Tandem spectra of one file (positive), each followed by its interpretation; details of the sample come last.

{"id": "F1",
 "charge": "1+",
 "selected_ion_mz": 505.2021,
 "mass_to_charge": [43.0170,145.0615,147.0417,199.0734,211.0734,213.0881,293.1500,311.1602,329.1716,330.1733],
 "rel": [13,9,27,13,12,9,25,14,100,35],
 "assignment": ["C2H3O+","","C9H7O2+","C13H11O2+","C14H11O2+","C14H13O2+","C20H21O2+","C20H23O3+ (C6H10O7 lost)","C20H25O4+ (C6H8O6 lost)",""]}
Annotation: Best ion formula, uncertain: C26H33O10+. This scan alone may not settle the call. Estimated probability 0.76. Elutes at 540 s. CE 20.

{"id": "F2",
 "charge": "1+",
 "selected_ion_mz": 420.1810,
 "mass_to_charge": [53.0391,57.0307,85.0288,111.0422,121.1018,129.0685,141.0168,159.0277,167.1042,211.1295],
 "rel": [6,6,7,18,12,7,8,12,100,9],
 "assignment": ["C4H5+","","C4H5O2+","C6H7O2+","C9H13+","C10H9+","C6H5O4+","C6H7O5+","C10H15O2+","C12H19O3+"]}
Annotation: Best ion formula, uncertain: C18H30NO10+. This scan alone may not settle the call. Estimated probability 0.77. Elutes at 540 s. CE 20.

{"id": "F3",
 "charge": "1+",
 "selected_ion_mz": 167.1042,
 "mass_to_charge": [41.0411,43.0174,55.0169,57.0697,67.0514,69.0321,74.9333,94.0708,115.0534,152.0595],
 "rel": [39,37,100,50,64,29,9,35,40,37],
 "assignment": ["","C2H3O+ (C8H12O lost)","C3H3O+ (C7H12O lost)","C4H9+ (C6H6O2 lost)","","C4H5O+ (C6H10O lost)","","","C9H7+ (CH8O2 lost)",""]}
Annotation: Best ion formula, uncertain: C10H15O2+. Estimated probability 0.66. Elutes at 540 s. CE 20.
Possible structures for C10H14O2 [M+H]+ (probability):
Tert-Butylhydroquinone, CC(C)(C)c1cc(O)ccc1O 0.13
something else 0.87

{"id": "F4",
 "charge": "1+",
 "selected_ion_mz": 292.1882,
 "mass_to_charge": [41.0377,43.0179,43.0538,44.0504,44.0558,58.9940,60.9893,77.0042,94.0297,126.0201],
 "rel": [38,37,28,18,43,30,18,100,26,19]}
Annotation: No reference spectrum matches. No confident formula. By mass alone: 44.0504 C2H6N+, 43.0538 C3H7+, 43.0179 C2H3O+, 41.0377 C3H5+. Elutes at 540 s. CE 20.

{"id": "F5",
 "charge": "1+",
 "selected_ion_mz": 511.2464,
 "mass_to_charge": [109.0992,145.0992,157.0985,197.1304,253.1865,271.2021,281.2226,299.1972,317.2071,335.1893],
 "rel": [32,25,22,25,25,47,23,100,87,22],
 "assignment": ["C8H13+","C11H13+","C12H13+","C15H17+","","C19H27O+","C21H29+","C20H27O2+","C20H29O3+ (C6H10O7 lost)",""]}
Annotation: Best ion formula, uncertain: C26H39O10+. This scan alone may not settle the call. Estimated probability 0.80. Elutes at 541 s. CE 20.

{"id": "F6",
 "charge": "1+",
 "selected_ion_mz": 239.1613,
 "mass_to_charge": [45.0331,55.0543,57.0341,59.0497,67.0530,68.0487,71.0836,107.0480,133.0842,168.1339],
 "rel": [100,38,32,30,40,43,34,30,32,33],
 "assignment": ["C2H5O+ (C12H18O2 lost)","C4H7+ (C10H16O3 lost)","C3H5O+ (C11H18O2 lost)","C3H7O+ (C11H16O2 lost)","C5H7+ (C9H16O3 lost)","","C5H11+ (C9H12O3 lost)","C7H7O+ (C7H16O2 lost)","",""]}
Annotation: The ion is C14H23O3+. This scan alone may not settle the call. Estimated probability 0.90. Elutes at 541 s. CE 20.

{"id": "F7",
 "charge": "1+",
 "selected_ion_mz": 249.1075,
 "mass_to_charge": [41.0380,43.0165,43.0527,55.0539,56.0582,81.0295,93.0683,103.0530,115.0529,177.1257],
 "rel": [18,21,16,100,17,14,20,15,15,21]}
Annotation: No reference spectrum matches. No confident formula. By mass alone: 55.0539 C4H7+, 43.0527 C3H7+, 43.0165 C2H3O+, 41.0380 C3H5+. Elutes at 541 s. CE 20.

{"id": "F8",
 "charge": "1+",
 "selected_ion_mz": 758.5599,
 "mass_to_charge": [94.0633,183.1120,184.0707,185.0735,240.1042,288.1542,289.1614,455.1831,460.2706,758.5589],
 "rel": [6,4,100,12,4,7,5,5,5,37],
 "assignment": ["C6H8N+","C7H20O3P+","C5H15NO4P+","","","C10H27NO6P+","","","","C42H81NO8P+ precursor"]}
Annotation: C42H81NO8P+; most likely C42H80NO8P as [M+H]+. No structure assigned. Estimated probability 0.82. Elutes at 542 s. CE 20.

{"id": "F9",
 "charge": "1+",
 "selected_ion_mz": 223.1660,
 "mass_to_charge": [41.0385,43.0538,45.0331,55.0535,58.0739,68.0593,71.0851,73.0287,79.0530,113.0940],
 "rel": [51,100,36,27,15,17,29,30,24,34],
 "assignment": ["C3H5+ (C11H18O2 lost)","C3H7+ (C11H16O2 lost)","C2H5O+ (C12H18O lost)","C4H7+ (C10H16O2 lost)","","","C5H11+ (C9H12O2 lost)","C3H5O2+ (C11H18 lost)","C6H7+ (C8H16O2 lost)","C7H13O+ (C7H10O lost)"]}
Annotation: Best ion formula, uncertain: C14H23O2+. The call may need more than this one scan. Estimated probability 0.68. Elutes at 542 s. CE 20.

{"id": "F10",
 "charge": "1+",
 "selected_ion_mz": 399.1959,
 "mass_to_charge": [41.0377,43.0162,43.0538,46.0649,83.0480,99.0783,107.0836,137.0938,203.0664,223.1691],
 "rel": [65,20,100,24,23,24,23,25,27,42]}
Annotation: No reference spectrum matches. Candidate ion formulas, none certain: C15H31N2O10+ 0.09. By mass alone: 46.0649 C2H8N+, 43.0538 C3H7+, 43.0162 C2H3O+, 41.0377 C3H5+. Elutes at 544 s. CE 20.

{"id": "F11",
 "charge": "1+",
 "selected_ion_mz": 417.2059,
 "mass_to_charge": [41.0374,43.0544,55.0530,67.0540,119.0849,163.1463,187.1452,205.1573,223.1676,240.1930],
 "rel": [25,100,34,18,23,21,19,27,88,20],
 "assignment": ["C3H5+","C3H7+","C4H7+","C5H7+","C9H11+","C12H19+","C14H19+","C14H21O+","C14H23O2+ (C6H10O7 lost)",""]}
Annotation: Best ion formula, uncertain: C20H33O9+. This scan alone may not settle the call. Estimated probability 0.85. Elutes at 544 s. CE 20.

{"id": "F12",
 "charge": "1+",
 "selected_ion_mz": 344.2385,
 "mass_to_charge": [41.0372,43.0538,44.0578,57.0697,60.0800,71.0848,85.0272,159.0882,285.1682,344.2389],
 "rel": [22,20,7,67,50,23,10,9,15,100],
 "assignment": ["C3H5+","C3H7+","","C4H9+","C3H10N+","C5H11+","C4H5O2+","","C15H25O5+ (C3H9N lost)","C18H34NO5+ precursor"]}
Annotation: Best ion formula, uncertain: C18H34NO5+. This scan alone may not settle the call. Estimated probability 0.76. Elutes at 544 s. CE 20.

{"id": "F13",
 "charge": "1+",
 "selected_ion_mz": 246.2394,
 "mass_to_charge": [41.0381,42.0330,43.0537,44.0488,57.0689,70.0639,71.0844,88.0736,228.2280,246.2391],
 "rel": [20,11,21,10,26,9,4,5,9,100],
 "assignment": ["C3H5+","C2H4N+","C3H7+","C2H6N+","C4H9+ (C10H23NO2 lost)","C4H8N+ (C10H24O2 lost)","C5H11+ (C9H21NO2 lost)","C4H10NO+ (C10H22O lost)","","C14H32NO2+ precursor"]}
Annotation: C14H32NO2+; most likely C14H31NO2 as [M+H]+. No structure assigned. Estimated probability 0.74. Elutes at 545 s. CE 20.
Possible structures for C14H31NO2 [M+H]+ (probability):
2-[decyl(2-hydroxyethyl)amino]ethanol, CCCCCCCCCCN(CCO)CCO 0.10
something else 0.90

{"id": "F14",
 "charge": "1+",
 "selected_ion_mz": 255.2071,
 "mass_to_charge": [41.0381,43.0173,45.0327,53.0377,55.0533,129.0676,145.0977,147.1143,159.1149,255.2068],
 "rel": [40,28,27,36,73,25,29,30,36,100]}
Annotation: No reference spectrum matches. Candidate ion formulas, none certain: C14H27N2O2+ 0.14. By mass alone: 55.0533 C4H7+, 45.0327 C2H5O+, 43.0173 C2H3O+, 41.0381 C3H5+. Elutes at 545 s. CE 20.

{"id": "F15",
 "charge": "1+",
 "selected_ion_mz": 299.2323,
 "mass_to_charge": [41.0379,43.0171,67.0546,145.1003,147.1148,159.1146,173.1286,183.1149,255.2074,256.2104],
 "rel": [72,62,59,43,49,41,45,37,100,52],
 "assignment": ["C3H5+","C2H3O+","C5H7+","C11H13+ (C10H18O lost)","C11H15+ (C10H16O lost)","C12H15+ (C9H16O lost)","","C14H15+ (C7H16O lost)","C19H27+ (C2H4O lost)",""]}
Annotation: Best ion formula, uncertain: C21H31O+. This scan alone may not settle the call. Estimated probability 0.74. Elutes at 546 s. CE 20.

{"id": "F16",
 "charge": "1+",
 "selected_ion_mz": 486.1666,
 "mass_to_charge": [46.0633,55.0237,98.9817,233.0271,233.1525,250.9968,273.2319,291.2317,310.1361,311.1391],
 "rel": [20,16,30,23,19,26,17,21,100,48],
 "assignment": ["C2H8N+","","","","","","","","",""]}
Annotation: C23H29NNaO9+; most likely C23H29NO9 as [M+Na]+. No structure assigned. Another ion of the same compound would help confirm this. Estimated probability 0.77. Elutes at 546 s. CE 20.

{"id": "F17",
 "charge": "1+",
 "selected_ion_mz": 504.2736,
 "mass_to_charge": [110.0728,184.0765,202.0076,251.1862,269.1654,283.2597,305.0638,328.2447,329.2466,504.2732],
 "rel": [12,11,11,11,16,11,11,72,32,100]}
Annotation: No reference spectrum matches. No confident formula. Losses from the precursor: C6H8O6 to 328.2447. Elutes at 547 s. CE 20.

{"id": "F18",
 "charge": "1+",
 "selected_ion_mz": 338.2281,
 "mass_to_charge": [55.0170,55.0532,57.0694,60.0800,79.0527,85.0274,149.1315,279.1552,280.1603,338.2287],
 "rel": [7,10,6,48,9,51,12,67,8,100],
 "assignment": ["C3H3O+","C4H7+","C4H9+","C3H10N+","C6H7+","C4H5O2+","C11H17+ (C8H15NO4 lost)","C16H23O4+ (C3H9N lost)","","C19H32NO4+ precursor"]}
Annotation: C19H32NO4+; most likely C19H31NO4 as [M+H]+. No structure assigned. Estimated probability 0.74. Elutes at 547 s. CE 20.

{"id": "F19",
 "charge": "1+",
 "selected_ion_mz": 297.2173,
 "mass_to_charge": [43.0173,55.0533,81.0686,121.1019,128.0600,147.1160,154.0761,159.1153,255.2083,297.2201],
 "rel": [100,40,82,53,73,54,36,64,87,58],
 "assignment": ["C2H3O+","C4H7+","C6H9+","C9H13+ (C12H16O lost)","","C11H15+ (C10H14O lost)","","C12H15+ (C9H14O lost)","C19H27+ (C2H2O lost)","C21H29O+ precursor"]}
Annotation: Best ion formula, uncertain: C21H29O+. This scan alone may not settle the call. Estimated probability 0.80. Elutes at 547 s. CE 20.

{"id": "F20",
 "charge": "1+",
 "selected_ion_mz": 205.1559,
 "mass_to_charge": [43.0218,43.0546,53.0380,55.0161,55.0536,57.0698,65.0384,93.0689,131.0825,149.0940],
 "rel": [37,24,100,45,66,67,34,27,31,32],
 "assignment": ["","C3H7+ (C11H14O lost)","C4H5+ (C10H16O lost)","C3H3O+ (C11H18 lost)","C4H7+ (C10H14O lost)","C4H9+ (C10H12O lost)","C5H5+ (C9H16O lost)","C7H9+ (C7H12O lost)","","C10H13O+ (C4H8 lost)"]}
Annotation: The ion is C14H21O+. This scan alone may not settle the call. Estimated probability 0.94. Elutes at 547 s. CE 20.

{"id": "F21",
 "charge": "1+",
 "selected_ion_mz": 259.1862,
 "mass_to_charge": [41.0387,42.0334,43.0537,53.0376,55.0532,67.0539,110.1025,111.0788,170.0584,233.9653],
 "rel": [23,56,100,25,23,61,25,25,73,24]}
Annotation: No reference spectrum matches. No confident formula. By mass alone: 55.0532 C4H7+, 43.0537 C3H7+, 42.0334 C2H4N+, 41.0387 C3H5+. Elutes at 548 s. CE 20.

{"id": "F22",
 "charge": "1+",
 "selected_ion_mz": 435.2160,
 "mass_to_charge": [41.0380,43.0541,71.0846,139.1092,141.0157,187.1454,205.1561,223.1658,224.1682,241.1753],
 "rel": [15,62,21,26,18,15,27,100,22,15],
 "assignment": ["C3H5+","C3H7+","C5H11+","C9H15O+","C6H5O4+","C14H19+","C14H21O+","C14H23O2+","",""]}
Annotation: Best ion formula, uncertain: C20H35O10+. Estimated probability 0.65. Elutes at 548 s. CE 20.

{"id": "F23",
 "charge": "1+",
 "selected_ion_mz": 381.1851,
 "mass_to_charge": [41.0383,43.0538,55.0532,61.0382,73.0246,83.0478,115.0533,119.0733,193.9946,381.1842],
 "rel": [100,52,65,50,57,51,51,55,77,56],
 "assignment": ["C3H5+","C3H7+","C4H7+","","","C5H7O+","C9H7+","","",""]}
Annotation: Best ion formula, uncertain: C20H29O7+. This scan alone may not settle the call. Estimated probability 0.66. Elutes at 548 s. CE 20.

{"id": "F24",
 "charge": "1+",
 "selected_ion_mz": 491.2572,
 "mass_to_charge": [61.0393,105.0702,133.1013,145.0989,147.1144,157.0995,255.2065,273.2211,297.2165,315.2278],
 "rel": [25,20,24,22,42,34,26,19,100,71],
 "assignment": ["","C8H9+","C10H13+","C11H13+","C11H15+","C12H13+","C19H27+","C19H29O+","C21H29O+ (C6H10O7 lost)","C21H31O2+ (C6H8O6 lost)"]}
Annotation: The ion is C27H39O8+. This scan alone may not settle the call. Estimated probability 0.92. Elutes at 548 s. CE 20.

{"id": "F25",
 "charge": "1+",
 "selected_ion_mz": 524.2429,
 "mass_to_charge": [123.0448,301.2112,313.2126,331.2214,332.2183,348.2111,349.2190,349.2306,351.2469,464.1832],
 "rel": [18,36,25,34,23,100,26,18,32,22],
 "assignment": ["C7H7O2+","C20H29O2+","C21H29O2+","C21H31O3+ (C5H7NO7 lost)","C20H30NO3+ (C6H8O7 lost)","","C17H33O7+ (C9H5NO3 lost)","","",""]}
Annotation: Best ion formula, uncertain: C26H38NO10+. This scan alone may not settle the call. Estimated probability 0.80. Elutes at 548 s. CE 20.

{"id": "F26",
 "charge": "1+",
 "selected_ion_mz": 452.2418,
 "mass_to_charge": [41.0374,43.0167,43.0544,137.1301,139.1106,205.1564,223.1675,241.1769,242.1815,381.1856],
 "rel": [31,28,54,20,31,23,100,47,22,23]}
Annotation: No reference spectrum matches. No confident formula. By mass alone: 43.0544 C3H7+, 43.0167 C2H3O+, 41.0374 C3H5+. Elutes at 548 s. CE 20.

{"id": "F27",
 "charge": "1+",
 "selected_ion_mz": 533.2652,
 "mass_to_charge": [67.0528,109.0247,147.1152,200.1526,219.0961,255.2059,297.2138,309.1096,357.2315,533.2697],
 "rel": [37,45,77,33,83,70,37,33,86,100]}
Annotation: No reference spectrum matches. No confident formula. Losses from the precursor: C6H8O6 to 357.2315. Elutes at 549 s. CE 20.

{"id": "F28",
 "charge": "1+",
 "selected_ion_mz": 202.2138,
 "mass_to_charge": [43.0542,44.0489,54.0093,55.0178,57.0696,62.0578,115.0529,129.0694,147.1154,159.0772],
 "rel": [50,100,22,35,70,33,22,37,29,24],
 "assignment": ["C3H7+ (C9H21NO lost)","C2H6N+ (C10H22O lost)","","","C4H9+ (C8H19NO lost)","C2H8NO+ (C10H20 lost)","","","",""]}
Annotation: Best ion formula, uncertain: C12H28NO+. Estimated probability 0.55. Elutes at 549 s. CE 20.

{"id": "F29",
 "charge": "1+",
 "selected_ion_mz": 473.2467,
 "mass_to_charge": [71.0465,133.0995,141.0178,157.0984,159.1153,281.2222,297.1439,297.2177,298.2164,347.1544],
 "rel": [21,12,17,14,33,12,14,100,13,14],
 "assignment": ["","C10H13+","C6H5O4+","","C12H15+","C21H29+ (C6H8O7 lost)","C19H21O3+ (C8H16O4 lost)","C21H29O+ (C6H8O6 lost)","",""]}
Annotation: Best ion formula, uncertain: C27H37O7+. This scan alone may not settle the call. Estimated probability 0.79. Elutes at 549 s. CE 20.

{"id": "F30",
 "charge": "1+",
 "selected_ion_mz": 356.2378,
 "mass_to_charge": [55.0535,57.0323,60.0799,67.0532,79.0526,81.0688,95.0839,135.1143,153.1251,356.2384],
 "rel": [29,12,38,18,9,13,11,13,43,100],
 "assignment": ["C4H7+","C3H5O+","C3H10N+","C5H7+","C6H7+","C6H9+","C7H11+","C10H15+","C10H17O+","C19H34NO5+ precursor"]}
Annotation: C19H34NO5+; most likely C19H33NO5 as [M+H]+. No structure assigned. Estimated probability 0.83. Elutes at 549 s. CE 20.

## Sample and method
Sample origin: Homo sapiens
Instrument: Bruker TIMS tof MS
Study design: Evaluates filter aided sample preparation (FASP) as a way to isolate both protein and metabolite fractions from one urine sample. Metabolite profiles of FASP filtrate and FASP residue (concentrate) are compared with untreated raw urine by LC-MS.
Sample metadata: material: urine; extract: FASP filtrate; factor: Metabolite peak Area; chromatography: Reversed phase; Bruker Intensity Solo 1.8 C18-2 (2.1 × 100 mm 1.8 μm 90 Å); sample source: Urine
Dataset: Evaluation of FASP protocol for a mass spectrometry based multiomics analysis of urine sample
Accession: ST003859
